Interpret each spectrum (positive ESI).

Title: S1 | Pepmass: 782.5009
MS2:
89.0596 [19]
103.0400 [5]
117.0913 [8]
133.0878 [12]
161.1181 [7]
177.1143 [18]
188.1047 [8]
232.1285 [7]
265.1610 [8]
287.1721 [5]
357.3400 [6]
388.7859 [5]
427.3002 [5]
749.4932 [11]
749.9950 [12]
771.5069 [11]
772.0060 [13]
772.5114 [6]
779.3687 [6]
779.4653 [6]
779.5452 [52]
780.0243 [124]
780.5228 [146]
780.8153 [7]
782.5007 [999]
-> Low-mass fragments fit 117.0913 C6H13O2+, 89.0596 C4H9O2+. Elutes at 439 s.

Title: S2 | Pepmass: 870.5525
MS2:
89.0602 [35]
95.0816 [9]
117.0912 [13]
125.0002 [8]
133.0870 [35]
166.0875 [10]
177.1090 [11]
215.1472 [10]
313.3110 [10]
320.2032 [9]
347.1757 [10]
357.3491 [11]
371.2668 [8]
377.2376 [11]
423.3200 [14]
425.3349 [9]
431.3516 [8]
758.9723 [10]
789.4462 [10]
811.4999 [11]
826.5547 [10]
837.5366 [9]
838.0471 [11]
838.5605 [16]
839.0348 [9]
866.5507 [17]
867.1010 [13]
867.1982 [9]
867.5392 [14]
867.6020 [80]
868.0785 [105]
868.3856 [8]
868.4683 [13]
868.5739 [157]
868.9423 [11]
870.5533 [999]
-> Low-mass fragments fit 117.0912 C6H13O2+, 89.0602 C4H9O2+. Commonly read as 89.0602 (polyethylene glycol unit), though other structures fit. Elutes at 435 s.

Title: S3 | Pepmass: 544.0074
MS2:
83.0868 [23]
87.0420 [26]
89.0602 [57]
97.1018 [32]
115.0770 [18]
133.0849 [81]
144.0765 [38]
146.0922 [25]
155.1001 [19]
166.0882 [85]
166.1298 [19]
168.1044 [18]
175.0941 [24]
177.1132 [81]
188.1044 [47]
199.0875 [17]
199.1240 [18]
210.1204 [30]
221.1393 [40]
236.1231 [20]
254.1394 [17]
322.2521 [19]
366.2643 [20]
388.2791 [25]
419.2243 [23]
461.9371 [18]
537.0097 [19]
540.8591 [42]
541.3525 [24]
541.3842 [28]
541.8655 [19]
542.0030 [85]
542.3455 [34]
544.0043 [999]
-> Low-mass fragments fit 146.0922 C5H12N3O2+, 144.0765 C5H10N3O2+, 97.1018 C7H13+, 89.0602 C4H9O2+. Commonly read as 89.0602 (polyethylene glycol unit), though other structures fit. Elutes at 438 s.

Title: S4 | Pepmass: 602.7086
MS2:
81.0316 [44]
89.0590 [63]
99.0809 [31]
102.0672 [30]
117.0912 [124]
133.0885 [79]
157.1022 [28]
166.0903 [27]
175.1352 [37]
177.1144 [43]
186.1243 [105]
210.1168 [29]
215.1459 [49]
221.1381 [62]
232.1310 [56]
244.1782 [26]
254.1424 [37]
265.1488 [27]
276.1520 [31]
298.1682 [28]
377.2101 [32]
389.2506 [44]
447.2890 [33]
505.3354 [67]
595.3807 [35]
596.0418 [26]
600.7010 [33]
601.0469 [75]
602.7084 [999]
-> Low-mass fragments fit 157.1022 C12H13+, 117.0912 C6H13O2+, 99.0809 C6H11O+. Elutes at 434 s.

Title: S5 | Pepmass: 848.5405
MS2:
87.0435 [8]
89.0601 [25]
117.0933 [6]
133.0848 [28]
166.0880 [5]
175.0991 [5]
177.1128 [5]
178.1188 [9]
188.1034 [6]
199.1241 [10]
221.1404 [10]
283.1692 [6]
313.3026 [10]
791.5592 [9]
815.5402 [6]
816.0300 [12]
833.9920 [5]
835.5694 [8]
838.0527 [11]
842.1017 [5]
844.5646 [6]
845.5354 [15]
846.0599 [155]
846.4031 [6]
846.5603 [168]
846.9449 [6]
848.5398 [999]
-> Low-mass fragments fit 89.0601 C4H9O2+, 87.0435 C4H7O2+. Commonly read as 89.0601 (polyethylene glycol unit), though other structures fit. Elutes at 435 s.

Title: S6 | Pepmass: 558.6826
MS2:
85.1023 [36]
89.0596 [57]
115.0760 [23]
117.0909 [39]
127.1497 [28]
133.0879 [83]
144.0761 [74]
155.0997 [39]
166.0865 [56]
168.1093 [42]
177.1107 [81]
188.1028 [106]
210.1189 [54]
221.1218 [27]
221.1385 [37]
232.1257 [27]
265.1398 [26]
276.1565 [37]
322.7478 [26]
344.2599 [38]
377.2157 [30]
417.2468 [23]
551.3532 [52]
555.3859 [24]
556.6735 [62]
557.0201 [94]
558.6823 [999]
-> Low-mass fragments fit 115.0760 C6H11O2+, 89.0596 C4H9O2+. Commonly read as 89.0596 (polyethylene glycol unit), though other structures fit. Elutes at 437 s.

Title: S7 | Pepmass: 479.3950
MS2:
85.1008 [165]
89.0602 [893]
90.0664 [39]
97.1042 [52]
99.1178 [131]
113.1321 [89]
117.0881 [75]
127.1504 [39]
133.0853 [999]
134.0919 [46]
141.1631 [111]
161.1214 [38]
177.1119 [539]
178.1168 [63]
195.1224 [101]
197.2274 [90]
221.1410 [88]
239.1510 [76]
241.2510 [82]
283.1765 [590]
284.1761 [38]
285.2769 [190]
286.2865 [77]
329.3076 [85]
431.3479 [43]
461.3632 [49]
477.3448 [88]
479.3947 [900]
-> Ion C26H55O7+, likely [M+H]+ of C26H54O7; structure open. This scan alone may not settle the call. Elutes at 427 s.
Fragment ions: 479.3947 = precursor; 283.1765 = C12H27O7+; 197.2274 = C14H29+; 195.1224 = C8H19O5+; 141.1631 = C10H21+; 113.1321 = C8H17+; 99.1178 = C7H15+; 85.1008 = C6H13+
Chance of each structure for C26H54O7 [M+H]+: 3,6,9,12,15,18-Hexaoxadotriacontan-1-ol, CCCCCCCCCCCCCCOCCOCCOCCOCCOCCOCCO 0.18; CCCCCCCCCCOCCOCCOCCOCCOCCOCCCCCCO 0.03; not listed 0.79

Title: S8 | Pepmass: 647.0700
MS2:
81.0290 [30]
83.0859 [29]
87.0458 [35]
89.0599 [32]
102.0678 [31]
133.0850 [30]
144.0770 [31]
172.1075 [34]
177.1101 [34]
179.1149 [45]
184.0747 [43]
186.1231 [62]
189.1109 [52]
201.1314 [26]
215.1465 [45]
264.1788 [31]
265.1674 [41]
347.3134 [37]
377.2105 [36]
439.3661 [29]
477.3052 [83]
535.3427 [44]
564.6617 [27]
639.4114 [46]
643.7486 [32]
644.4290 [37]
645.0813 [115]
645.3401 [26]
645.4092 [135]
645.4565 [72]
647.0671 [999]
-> Low-mass fragments fit 144.0770 C5H10N3O2+, 89.0599 C4H9O2+, 83.0859 C6H11+. Commonly read as 89.0599 (polyethylene glycol unit), though other structures fit. Elutes at 432 s.

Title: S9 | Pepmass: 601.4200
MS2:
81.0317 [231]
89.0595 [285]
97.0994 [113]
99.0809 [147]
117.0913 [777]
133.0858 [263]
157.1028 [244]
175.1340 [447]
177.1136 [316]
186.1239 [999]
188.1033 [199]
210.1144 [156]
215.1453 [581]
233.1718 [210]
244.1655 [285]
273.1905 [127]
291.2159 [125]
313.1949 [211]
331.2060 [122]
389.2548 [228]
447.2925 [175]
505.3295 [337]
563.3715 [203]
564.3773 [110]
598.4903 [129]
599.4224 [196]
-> Low-mass fragments fit 117.0913 C6H13O2+, 99.0809 C6H11O+, 89.0595 C4H9O2+. Commonly read as 89.0595 (polyethylene glycol unit), though other structures fit. Elutes at 435 s.

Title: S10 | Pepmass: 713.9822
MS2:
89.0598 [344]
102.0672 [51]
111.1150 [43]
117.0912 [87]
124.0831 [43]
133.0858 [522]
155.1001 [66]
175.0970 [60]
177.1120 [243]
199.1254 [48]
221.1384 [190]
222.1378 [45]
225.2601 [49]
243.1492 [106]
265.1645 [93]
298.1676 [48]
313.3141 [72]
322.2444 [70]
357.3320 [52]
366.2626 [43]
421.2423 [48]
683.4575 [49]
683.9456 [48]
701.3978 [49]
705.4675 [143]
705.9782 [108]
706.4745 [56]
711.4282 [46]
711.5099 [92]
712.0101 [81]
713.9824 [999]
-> Low-mass fragments fit 117.0912 C6H13O2+, 89.0598 C4H9O2+. Commonly read as 89.0598 (polyethylene glycol unit), though other structures fit. Elutes at 441 s.

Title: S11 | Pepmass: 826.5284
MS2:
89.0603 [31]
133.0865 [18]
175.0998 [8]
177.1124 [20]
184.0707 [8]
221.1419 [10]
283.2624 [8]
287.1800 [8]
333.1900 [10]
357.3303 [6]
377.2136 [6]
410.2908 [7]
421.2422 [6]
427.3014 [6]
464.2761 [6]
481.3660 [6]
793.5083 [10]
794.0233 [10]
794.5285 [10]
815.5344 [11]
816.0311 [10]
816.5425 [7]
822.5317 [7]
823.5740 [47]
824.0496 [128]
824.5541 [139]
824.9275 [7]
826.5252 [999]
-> Low-mass fragments fit 133.0865 C6H13O3+, 89.0603 C4H9O2+. Commonly read as 89.0603 (polyethylene glycol unit), though other structures fit. Elutes at 437 s.

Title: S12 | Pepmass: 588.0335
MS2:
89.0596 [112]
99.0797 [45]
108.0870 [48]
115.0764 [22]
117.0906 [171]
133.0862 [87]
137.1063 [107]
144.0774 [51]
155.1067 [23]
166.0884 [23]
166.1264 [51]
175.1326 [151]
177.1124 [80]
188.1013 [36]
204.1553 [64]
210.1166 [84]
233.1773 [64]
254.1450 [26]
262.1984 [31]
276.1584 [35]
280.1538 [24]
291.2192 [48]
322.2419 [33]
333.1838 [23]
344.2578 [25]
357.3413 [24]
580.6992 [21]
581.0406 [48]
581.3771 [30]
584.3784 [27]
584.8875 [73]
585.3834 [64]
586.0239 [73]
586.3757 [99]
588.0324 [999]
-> Low-mass fragments fit 133.0862 C6H13O3+, 89.0596 C4H9O2+. Commonly read as 133.0862 (polyethylene glycol unit), 89.0596 (polyethylene glycol unit), though other structures fit. Elutes at 435 s.

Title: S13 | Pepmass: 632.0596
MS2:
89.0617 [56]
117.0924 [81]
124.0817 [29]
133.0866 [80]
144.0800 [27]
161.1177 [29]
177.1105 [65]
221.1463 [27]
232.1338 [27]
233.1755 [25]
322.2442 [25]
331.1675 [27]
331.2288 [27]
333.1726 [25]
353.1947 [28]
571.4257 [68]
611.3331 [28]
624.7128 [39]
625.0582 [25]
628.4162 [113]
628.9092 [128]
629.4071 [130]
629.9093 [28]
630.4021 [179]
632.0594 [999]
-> Low-mass fragments fit 161.1177 C8H17O3+, 133.0866 C6H13O3+. Commonly read as 133.0866 (polyethylene glycol unit), though other structures fit. Elutes at 433 s.

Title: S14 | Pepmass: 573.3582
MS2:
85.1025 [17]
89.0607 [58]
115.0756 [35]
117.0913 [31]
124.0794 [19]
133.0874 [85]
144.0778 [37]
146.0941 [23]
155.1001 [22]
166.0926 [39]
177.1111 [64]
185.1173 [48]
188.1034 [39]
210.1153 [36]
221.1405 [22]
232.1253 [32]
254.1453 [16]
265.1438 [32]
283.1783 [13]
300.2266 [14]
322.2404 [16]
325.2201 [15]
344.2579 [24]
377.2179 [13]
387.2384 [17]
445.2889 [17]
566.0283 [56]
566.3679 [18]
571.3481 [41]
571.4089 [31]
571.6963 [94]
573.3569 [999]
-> Low-mass fragments fit 117.0913 C6H13O2+, 115.0756 C6H11O2+. Elutes at 435 s.

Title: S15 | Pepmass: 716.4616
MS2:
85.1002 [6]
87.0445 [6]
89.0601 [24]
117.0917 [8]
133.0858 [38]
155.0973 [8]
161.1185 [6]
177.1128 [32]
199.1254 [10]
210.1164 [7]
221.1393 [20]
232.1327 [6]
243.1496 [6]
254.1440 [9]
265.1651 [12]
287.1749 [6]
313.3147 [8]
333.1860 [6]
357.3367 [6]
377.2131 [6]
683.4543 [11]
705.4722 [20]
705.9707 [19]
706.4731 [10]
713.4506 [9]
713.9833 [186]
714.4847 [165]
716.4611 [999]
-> Best ion formula, uncertain: C34H70NO12S+. This scan alone may not settle the call. Elutes at 441 s.

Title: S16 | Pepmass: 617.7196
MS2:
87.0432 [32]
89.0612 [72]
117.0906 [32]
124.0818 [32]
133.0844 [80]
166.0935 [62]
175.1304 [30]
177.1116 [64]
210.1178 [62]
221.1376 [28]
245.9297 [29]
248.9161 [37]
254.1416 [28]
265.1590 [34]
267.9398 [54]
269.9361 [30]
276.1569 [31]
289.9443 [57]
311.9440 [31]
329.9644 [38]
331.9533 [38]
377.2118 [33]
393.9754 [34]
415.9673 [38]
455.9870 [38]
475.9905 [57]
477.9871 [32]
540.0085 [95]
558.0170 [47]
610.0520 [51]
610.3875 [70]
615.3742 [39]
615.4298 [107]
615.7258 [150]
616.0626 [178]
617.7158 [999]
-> Likely inorganic or metal-containing ion. This scan alone may not settle the call. Elutes at 433 s.
